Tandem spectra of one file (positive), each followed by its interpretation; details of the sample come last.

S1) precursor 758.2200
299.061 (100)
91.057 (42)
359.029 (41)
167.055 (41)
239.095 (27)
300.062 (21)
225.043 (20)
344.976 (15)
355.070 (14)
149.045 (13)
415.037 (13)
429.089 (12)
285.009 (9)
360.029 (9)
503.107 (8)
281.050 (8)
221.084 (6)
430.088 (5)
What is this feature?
Reads as siloxane background ion. (p = 0.95). tR 672 s.

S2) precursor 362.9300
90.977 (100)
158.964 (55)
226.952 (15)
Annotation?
Likely salt cluster ion: C2H9O10SNa6+. (p = 0.97). tR 672 s.

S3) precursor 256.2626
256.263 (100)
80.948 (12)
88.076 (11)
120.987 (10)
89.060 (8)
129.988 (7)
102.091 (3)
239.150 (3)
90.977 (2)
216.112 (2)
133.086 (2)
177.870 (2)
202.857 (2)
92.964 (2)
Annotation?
Best ion formula, uncertain: C16H34NO+. A better scan would help confirm this. tR 672 s.

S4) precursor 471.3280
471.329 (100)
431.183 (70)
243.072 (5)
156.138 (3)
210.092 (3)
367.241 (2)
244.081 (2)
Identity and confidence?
The ion is C24H48NaO7+. This ion alone may not settle the call. tR 673 s.

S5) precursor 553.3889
313.180 (100) = C15H30NaO3S+
553.390 (48) = C30H58NaO5S+ precursor
314.183 (20)
263.198 (5) = C15H28NaO2+
What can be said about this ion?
Ion C30H58NaO5S+, likely [M+Na]+ of C30H58O5S; structure open. (p = 0.71). tR 673 s.
Candidates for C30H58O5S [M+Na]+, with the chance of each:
  37% Didodecyl 3,3'-sulphinylbispropionate, CCCCCCCCCCCCOC(=O)CC[S+]([O-])CCC(=O)OCCCCCCCCCCCC
  63% not listed

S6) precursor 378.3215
151.097 (100) = C6H15O4+
90.977 (98)
107.967 (94)
179.092 (60) = C7H15O5+ (loss of C13H29N)
158.964 (55)
89.060 (53)
156.138 (48) = C9H18NO+
85.101 (43) = C6H13+
226.952 (20)
157.142 (19)
133.086 (18)
175.954 (16)
161.081 (16) = C7H13O4+
243.941 (10)
87.044 (9) = C4H7O2+
152.100 (9)
100.076 (9)
106.950 (8)
Annotation?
Best ion formula, uncertain: C20H44NO5+. The call may need more than this one scan. (p = 0.61). tR 674 s.

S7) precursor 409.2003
156.138 (100) = C9H18NO+
172.116 (39) = C9H18NS+
116.053 (29) = C5H10NS+
89.060 (28)
80.948 (20)
195.123 (19)
196.126 (16)
368.239 (7)
157.142 (6)
100.075 (6) = C5H10NO+
133.086 (6)
90.977 (6)
173.117 (5)
129.987 (5)
216.923 (5)
279.294 (4)
348.767 (4)
284.151 (4)
Identity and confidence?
Ion C18H37N2O2S3+, likely [M+H]+ of C18H36N2O2S3; structure open. A better scan would help confirm this. (p = 0.73). tR 675 s.
Candidates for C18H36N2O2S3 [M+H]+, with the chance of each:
  11% CCCCN(CCCC)C(=S)OSOC(=S)N(CCCC)CCCC (in silico)
  89% not listed

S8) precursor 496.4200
89.060 (100)
133.086 (56)
283.174 (38) = C12H27O7+
177.112 (21)
85.101 (12) = C6H13+
371.162 (11)
91.926 (9)
107.967 (6)
284.177 (5)
90.977 (5)
479.391 (4)
188.861 (3)
90.064 (3)
195.123 (3)
455.335 (3)
Identity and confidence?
Ion C26H58NO7+, likely [M+NH4]+ of C26H54O7; structure open. (p = 0.89). tR 677 s.
Candidates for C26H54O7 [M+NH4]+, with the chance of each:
  30% 3,6,9,12,15,18-Hexaoxadotriacontan-1-ol, CCCCCCCCCCCCCCOCCOCCOCCOCCOCCOCCO
  7% CCCCCCCCCCCCC(C)OCCOCCOCCOCCOCCOCCO (in silico)
  63% not listed

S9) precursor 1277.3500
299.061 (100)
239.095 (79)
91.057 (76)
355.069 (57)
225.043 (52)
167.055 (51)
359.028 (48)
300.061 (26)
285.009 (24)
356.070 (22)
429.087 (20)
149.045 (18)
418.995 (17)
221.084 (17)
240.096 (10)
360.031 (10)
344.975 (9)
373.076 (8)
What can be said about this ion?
Reads as siloxane background ion. (p = 0.95). tR 677 s.

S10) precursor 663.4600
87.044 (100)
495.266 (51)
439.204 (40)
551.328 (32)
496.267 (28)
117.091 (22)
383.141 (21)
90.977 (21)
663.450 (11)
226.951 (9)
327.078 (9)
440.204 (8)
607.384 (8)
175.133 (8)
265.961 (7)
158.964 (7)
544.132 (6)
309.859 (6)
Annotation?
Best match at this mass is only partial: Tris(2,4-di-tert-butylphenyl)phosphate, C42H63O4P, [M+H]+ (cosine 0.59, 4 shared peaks). tR 678 s.

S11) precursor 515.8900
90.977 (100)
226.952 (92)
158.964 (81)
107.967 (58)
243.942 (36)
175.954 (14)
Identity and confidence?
Reads as inorganic or metal-containing ion. (p = 0.80). tR 680 s.

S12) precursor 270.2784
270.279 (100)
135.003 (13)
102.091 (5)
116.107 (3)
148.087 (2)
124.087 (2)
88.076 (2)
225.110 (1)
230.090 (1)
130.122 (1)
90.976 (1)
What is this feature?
Ion C17H36NO+, likely [M+H]+ of C17H35NO; structure open. tR 680 s.

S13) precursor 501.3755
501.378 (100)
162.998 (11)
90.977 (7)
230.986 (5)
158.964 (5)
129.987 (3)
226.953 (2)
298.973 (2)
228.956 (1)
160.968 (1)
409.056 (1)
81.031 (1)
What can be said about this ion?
The ion is C26H54NaO7+. This ion alone may not settle the call. tR 681 s.

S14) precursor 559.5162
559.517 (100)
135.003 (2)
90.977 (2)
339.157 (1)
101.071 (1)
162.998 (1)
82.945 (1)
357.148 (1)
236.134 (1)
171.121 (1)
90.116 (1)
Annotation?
The ion is C34H68N2NaO2+. This ion alone may not settle the call. tR 681 s.

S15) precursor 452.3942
371.163 (100)
89.060 (100)
133.086 (51)
239.149 (23) = C10H23O6+
90.977 (23)
385.179 (22)
80.948 (21)
435.368 (20) = C24H51O6+ (loss of NH3)
85.101 (19) = C6H13+
177.112 (12)
187.037 (11)
172.115 (9)
116.053 (5)
162.998 (5)
181.950 (4)
447.346 (4)
83.085 (4)
285.279 (3)
Best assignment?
The ion is C24H54NO6+. Likely class: Organooxygen compounds. (p = 0.98). tR 681 s.

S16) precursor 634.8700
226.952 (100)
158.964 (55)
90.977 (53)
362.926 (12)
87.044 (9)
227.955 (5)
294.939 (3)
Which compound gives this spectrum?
Reads as inorganic or metal-containing ion. (p = 0.80). tR 682 s.

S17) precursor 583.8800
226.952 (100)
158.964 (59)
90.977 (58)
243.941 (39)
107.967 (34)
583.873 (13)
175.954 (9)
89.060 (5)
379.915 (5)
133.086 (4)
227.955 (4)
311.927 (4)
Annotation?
Reads as inorganic or metal-containing ion. (p = 0.80). tR 682 s.

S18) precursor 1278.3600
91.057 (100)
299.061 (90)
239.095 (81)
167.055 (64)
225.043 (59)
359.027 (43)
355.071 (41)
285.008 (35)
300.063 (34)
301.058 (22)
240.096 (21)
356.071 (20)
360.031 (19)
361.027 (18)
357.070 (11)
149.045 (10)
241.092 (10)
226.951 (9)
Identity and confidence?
Reads as siloxane background ion. (p = 0.95). tR 683 s.

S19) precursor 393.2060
172.115 (100) = C9H18NS+
116.053 (78) = C5H10NS+
204.088 (22) = C9H18NS2+ (loss of C9H19NOS)
173.119 (12)
89.042 (4) = C4H9S+
117.057 (4)
205.091 (3)
What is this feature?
Ion C18H37N2OS3+, likely [M+H]+ of C18H36N2OS3; structure open. (p = 0.75). tR 683 s.
Candidates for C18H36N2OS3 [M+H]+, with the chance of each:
  10% CCCCN(CCCC)C(=O)SSC(=S)N(CCCC)CCCC (in silico)
  5% CCCCN(CCCC)C(=S)S(=O)C(=S)N(CCCC)CCCC (in silico)
  85% not listed

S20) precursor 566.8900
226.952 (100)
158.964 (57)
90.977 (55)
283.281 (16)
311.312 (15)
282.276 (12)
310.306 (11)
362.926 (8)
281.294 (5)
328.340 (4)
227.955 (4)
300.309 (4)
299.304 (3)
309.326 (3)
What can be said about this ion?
Likely salt cluster ion: C8O8F12Na5+. (p = 0.82). tR 684 s.

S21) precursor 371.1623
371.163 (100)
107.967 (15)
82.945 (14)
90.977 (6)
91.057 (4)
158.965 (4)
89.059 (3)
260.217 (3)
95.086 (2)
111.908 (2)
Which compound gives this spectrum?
Reads as siloxane background ion. A better scan would help confirm this. (p = 0.93). tR 685 s.

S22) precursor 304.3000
304.299 (100) = C21H38N+ precursor
91.054 (45) = C7H7+
212.237 (25) = C14H30N+ (loss of C7H8)
213.241 (8)
129.988 (7)
82.945 (4)
222.976 (4)
113.059 (4)
92.058 (4)
107.967 (3)
246.947 (2)
229.225 (2)
Identity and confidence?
[M]+ of C21H38N: Benzododecinium, CCCCCCCCCCCC[N+](C)(C)Cc1ccccc1, or an isomer much like it. Likely class: Benzene and substituted derivatives. A better scan would help confirm this. (p = 0.90). tR 686 s.
Candidates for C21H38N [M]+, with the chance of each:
  90% Benzododecinium, CCCCCCCCCCCC[N+](C)(C)Cc1ccccc1
  10% not listed

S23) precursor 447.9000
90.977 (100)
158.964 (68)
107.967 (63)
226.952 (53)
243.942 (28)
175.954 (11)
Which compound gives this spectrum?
Reads as inorganic or metal-containing ion. (p = 0.80). tR 686 s.

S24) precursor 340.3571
340.358 (100) = C22H46NO+ precursor
88.076 (9) = C4H10NO+
102.091 (6) = C5H12NO+
299.121 (2)
83.086 (1) = C6H11+
116.107 (1) = C6H14NO+
255.132 (1)
272.974 (1)
205.047 (1)
90.976 (1)
300.124 (1)
Annotation?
[M+H]+ of C22H45NO; a weak lead is Docosanamide, CCCCCCCCCCCCCCCCCCCCCC(N)=O or something close to it. Likely class: Fatty Acyls. (p = 0.65). tR 686 s.
Candidates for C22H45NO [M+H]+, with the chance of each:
  65% Docosanamide, CCCCCCCCCCCCCCCCCCCCCC(N)=O
  3% amylamine-C17:0, CCCCCCCCCCCCCCCCC(=O)NCCCCC
  32% not listed

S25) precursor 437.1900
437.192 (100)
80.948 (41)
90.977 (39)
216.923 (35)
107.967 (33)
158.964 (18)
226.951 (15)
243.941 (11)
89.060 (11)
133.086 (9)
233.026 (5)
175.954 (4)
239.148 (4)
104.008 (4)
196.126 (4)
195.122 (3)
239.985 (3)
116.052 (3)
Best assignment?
Unknown. tR 688 s.

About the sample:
Acquired on: Q Exactive
Run details: run type: blank; method: positive mode
Dataset: Marine DOM Hawaii K-Bay Survey
Repository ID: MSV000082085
